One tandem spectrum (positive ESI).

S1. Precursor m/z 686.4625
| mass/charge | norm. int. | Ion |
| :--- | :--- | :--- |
| 89.060 | 76 |  |
| 110.059 | 69 | C6H8NO+ |
| 118.084 | 86 |  |
| 139.025 | 75 |  |
| 219.172 | 273 |  |
| 220.178 | 106 |  |
| 227.131 | 70 |  |
| 231.136 | 79 |  |
| 233.220 | 74 |  |
| 239.054 | 199 | C11H11O6+ |
| 262.197 | 107 |  |
| 279.122 | 999 | C15H19O5+ |
| 280.124 | 179 |  |
| 282.130 | 70 |  |
| 295.093 | 70 |  |
| 305.274 | 69 |  |
| 325.094 | 86 |  |
| 335.183 | 308 |  |
| 339.270 | 94 |  |
| 347.288 | 72 |  |
| 407.282 | 73 |  |
| 416.244 | 73 | C24H34NO5+ |
| 426.240 | 73 |  |
| 445.183 | 971 | C24H29O8+ |
| 445.241 | 105 |  |
| 446.191 | 236 | C24H30O8+• |
| 447.193 | 120 |  |
| 501.247 | 181 | C28H37O8+ |
| 522.599 | 72 |  |
| 549.504 | 141 |  |
| 553.489 | 74 |  |
| 557.312 | 75 | C32H45O8+ |
| 584.449 | 70 |  |
| 643.348 | 88 |  |
| 679.665 | 73 |  |
| 684.457 | 73 |  |
Result: Tentative composition C40H64NO8+. RT = 563 s

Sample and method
Study organism: Pseudomonas aeruginosa group
Acquired on: maXis
Study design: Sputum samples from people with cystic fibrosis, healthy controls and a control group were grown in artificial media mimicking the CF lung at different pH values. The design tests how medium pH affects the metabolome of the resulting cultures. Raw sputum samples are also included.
Setting: pH 8.5
Material: sputum culture in artificial CF medium
Dataset: WinCF pH Experiments
